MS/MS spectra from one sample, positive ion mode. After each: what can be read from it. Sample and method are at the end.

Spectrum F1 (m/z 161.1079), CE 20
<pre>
134.0968;21 = C9H12N+ loss of HCN
144.0812;3 = C10H10N+ loss of NH3
161.1078;100 = C10H13N2+ (precursor)
</pre>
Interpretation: Likely formula C10H12N2 ([M+H]+, ion C10H13N2+). A better scan would help confirm this.

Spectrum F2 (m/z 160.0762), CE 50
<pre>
43.0180;1 = C2H3O+
61.0109;1
72.0810;1
86.0968;2
101.0058;1
114.1282;3
115.0544;4 = C9H7+ loss of CH3NO
115.0952;1
117.0578;2
118.0654;7 = C8H8N+ loss of C2H2O
130.0655;7 = C9H8N+ loss of CH2O
131.0688;5
131.0741;1
132.0560;1
132.0812;25 = C9H10N+ loss of CO
133.0769;2
133.0846;9
142.0654;4 = C10H8N+ loss of H2O
143.0167;3
143.0610;2
143.0688;3
160.0763;100 = C10H10NO+ (precursor)
</pre>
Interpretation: [M+H]+ of C10H9NO; best candidate, uncertain: Indole-3-acetaldehyde, O=CCc1c[nH]c2ccccc12.
Candidates for C10H9NO [M+H]+, with the chance of each: 0.55 Indole-3-acetaldehyde, O=CCc1c[nH]c2ccccc12 | 0.45 not listed

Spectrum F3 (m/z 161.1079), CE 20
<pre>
134.0968;37 = C9H12N+ loss of HCN
144.0812;2 = C10H10N+ loss of NH3
161.1077;100 = C10H13N2+ (precursor)
</pre>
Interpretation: Likely formula C10H12N2 ([M+H]+, ion C10H13N2+). A better scan would help confirm this.

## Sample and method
Organism: Bacteroides uniformis
MS platform: Thermo Orbitrap Exploris 480
Run details: material: culture supernatant; strain: strain D3; medium: tryptic soy broth; chromatography: Reversed phase; CORTECS UPLC T3 (50 x 2.1mm, 1.6um); condition: Control; sample source: Human gut bacteria
Project: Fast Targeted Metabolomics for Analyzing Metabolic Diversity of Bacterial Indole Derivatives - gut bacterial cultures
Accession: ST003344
